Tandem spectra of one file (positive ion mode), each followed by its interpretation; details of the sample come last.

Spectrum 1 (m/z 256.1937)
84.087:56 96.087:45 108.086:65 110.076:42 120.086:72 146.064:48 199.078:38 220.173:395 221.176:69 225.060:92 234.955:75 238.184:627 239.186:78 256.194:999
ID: Composition C14H26NO3+; not identified further. A better scan would help confirm this. Eluted at 3.0 min.

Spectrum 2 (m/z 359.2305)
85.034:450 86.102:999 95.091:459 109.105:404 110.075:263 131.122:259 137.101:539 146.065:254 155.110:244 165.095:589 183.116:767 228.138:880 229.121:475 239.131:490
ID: Composition C16H31N4O5+; not identified further. A better scan would help confirm this. Some main peaks are unassigned, so the spectrum may be mixed. Eluted at 3.0 min.

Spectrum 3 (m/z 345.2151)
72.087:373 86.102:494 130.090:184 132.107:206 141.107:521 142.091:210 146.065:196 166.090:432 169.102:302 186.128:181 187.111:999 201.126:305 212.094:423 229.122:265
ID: Composition C15H29N4O5+; not identified further. A better scan would help confirm this. Some main peaks are unassigned, so the spectrum may be mixed. Eluted at 3.0 min.

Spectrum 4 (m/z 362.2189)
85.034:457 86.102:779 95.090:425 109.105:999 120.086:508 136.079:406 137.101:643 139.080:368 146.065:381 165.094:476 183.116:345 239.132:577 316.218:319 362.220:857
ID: Tentative composition C17H32NO7+. A better scan would help confirm this. Some main peaks are unassigned, so the spectrum may be mixed. Eluted at 3.0 min.

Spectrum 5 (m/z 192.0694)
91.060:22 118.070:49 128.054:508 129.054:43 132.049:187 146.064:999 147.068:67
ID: [M+H]+ of C7H13NO3S; best candidate, uncertain: N-acetyl-dl-methionine, CSCCC(NC(C)=O)C(=O)O. Estimated probability 0.52. Eluted at 3.0 min.
Ranked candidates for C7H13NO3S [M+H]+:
N-acetyl-dl-methionine, CSCCC(NC(C)=O)C(=O)O, p=52%
CC(=O)CNC(CCS)C(=O)O, p=5%
none of these, p=43%
Peak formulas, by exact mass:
m/z 118.070 C5H12NS+ loss of C2H2O3
m/z 128.054 C6H10NS+ loss of CH2O2 + H2O
m/z 129.054 C6H9O3+ loss of CH5NS
m/z 132.049 C5H10NOS+ loss of C2H4O2
m/z 146.064 C6H12NOS+ loss of CH2O2

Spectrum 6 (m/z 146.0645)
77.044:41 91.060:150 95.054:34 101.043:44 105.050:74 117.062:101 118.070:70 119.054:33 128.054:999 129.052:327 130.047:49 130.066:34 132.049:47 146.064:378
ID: Likely formula C6H11NOS ([M+H]+, ion C6H12NOS+). A better scan would help confirm this. Estimated probability 0.82. Eluted at 3.0 min.
Peak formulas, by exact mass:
m/z 101.043 C5H9S+ loss of CH3NO
m/z 118.070 C5H12NS+ loss of CO
m/z 128.054 C6H10NS+ loss of H2O
m/z 132.049 C5H10NOS+ loss of CH2
m/z 146.064 C6H12NOS+ precursor

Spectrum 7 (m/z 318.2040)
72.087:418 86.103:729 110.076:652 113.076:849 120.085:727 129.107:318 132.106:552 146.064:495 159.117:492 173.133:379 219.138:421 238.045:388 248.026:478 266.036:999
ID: Tentative composition C14H28N3O5+. A better scan would help confirm this. Some main peaks are unassigned, so the spectrum may be mixed. Eluted at 3.1 min.

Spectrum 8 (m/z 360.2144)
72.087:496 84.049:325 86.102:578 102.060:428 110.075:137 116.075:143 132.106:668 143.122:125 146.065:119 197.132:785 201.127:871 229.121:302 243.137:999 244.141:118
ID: Likely formula C16H29N3O6 ([M+H]+, ion C16H30N3O6+). Eluted at 3.1 min.

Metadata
Organism: Mus musculus
MS platform: impact
Treatment: Trypanosoma cruzi infection (CL+Luc)
Health: Chagas disease (infected)
Latitude and longitude as deposited: 32.84 N, 117.26 W
Method: LC-MS C18 positive ESI, maXis Impact
Infection phase: post
Time: day 24 post-infection
Material: feces
Extract: 50% methanol
Keywords: Chagas, fecal, Trypanosoma cruzi
